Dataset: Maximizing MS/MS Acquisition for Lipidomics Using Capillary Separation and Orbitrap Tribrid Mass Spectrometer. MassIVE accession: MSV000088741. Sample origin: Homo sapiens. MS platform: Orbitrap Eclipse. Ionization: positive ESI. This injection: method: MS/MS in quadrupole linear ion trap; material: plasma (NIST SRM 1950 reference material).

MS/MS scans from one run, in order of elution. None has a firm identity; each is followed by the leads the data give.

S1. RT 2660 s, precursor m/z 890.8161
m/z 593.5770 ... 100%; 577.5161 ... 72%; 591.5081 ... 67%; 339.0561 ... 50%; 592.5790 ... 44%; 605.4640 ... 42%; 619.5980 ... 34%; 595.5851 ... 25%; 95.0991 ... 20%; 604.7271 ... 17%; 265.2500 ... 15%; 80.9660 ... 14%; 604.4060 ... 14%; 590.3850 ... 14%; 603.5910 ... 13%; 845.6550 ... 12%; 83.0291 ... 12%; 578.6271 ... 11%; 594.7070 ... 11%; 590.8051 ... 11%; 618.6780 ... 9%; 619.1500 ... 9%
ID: Tentative composition C56H108NO6+.

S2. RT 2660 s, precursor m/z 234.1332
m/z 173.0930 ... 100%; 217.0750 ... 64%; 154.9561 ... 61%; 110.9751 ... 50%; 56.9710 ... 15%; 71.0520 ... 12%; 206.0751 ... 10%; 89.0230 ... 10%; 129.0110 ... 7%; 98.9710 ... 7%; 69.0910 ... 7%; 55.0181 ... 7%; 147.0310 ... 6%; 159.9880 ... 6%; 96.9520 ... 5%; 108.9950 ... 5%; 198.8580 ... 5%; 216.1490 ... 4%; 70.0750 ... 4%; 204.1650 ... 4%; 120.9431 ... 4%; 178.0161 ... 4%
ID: No confident match or formula.

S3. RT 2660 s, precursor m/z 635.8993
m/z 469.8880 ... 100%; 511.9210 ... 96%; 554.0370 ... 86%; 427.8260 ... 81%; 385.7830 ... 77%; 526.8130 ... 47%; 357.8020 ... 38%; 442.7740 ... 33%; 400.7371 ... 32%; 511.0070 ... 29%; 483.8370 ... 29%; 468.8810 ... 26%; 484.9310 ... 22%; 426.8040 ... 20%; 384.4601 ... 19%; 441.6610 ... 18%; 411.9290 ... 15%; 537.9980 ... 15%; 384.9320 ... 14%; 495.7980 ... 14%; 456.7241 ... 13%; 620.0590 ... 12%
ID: Likely inorganic or metal-containing ion. Confidence 0.65.

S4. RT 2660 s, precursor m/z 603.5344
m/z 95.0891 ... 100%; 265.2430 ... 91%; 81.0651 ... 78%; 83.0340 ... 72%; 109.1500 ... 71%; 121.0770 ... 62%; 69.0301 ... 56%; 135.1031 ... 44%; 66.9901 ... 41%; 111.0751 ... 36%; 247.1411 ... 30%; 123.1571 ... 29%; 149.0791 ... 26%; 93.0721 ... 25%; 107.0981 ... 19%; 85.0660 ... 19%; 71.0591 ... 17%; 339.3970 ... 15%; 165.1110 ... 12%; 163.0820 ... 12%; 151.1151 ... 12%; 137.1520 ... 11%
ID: Tentative composition C39H71O4+.

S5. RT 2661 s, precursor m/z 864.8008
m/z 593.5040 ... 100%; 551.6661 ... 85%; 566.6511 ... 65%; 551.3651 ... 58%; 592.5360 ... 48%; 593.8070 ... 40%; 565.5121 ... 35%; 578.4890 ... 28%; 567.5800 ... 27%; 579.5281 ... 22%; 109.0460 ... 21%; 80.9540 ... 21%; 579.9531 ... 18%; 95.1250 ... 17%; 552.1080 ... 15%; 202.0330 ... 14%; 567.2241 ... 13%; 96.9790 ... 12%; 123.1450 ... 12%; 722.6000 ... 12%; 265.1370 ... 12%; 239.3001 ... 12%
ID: Tentative composition C54H106NO6+. Much of the strong signal is not assigned to this ion.

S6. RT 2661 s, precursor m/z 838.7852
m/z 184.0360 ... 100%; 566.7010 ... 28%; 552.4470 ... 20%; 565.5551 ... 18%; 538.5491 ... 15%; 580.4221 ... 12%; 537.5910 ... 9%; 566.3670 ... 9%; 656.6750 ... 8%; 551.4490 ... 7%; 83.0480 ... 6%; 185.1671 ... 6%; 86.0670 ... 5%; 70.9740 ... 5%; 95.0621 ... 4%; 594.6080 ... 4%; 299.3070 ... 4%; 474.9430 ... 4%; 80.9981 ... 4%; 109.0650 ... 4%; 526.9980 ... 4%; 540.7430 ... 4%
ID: Tentative composition C52H104NO6+.

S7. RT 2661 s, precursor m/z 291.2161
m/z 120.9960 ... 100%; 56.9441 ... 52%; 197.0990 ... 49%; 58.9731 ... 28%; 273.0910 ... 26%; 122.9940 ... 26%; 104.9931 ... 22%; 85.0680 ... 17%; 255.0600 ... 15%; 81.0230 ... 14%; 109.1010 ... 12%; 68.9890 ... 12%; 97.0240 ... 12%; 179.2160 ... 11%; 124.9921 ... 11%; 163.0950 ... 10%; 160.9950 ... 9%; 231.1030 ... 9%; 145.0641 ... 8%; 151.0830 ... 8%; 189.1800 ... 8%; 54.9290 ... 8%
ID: No annotation.

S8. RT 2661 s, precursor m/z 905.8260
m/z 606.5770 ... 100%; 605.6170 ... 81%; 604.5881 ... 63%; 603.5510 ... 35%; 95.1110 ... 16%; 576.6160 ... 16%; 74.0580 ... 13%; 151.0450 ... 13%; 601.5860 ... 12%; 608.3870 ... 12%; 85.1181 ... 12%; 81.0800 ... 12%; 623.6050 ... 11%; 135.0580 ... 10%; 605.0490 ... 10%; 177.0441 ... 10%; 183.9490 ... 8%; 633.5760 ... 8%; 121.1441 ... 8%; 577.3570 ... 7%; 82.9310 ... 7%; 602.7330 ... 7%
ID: Tentative composition C56H109N2O6+. This ion alone may not settle the call.
